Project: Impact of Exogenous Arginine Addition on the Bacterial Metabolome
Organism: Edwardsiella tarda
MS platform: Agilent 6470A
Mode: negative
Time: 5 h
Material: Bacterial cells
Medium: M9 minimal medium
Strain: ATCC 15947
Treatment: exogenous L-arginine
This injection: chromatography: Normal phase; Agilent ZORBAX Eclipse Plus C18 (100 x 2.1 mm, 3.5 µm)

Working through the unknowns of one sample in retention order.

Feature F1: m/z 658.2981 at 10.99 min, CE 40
78.958	32	O3P-
90.933	6
112.984	100	C2H2NaO4-
113.988	27
117.922	8
152.995	36
180.971	9
248.960	40
249.964	16
267.234	8	C17H31O2-
316.948	30
317.951	22
340.800	7
658.300	16	C29H50NNaO12P- (precursor)
ID: Tentatively the lipid PS 23:2;O2 (C29H52NO12P, [M+Na-2H]-). Another ion of the same compound would help confirm this. The spectrum may be mixed.

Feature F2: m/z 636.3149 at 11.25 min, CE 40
78.958	87	O3P-
102.955	15
131.983	15
152.995	100	C3H6O5P-
158.977	23	CH3O9-
159.978	29	C4H3NO4P-
227.967	20
228.904	14
241.786	13
267.232	45	C17H31O2-
267.986	13
316.292	16
421.235	18
560.302	45
ID: Tentatively the lipid PS 23:2;O2 (C29H52NO12P, [M-H]-).

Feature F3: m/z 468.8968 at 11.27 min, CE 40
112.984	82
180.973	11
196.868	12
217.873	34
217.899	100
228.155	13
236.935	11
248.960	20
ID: Reads as inorganic or metal-containing ion.
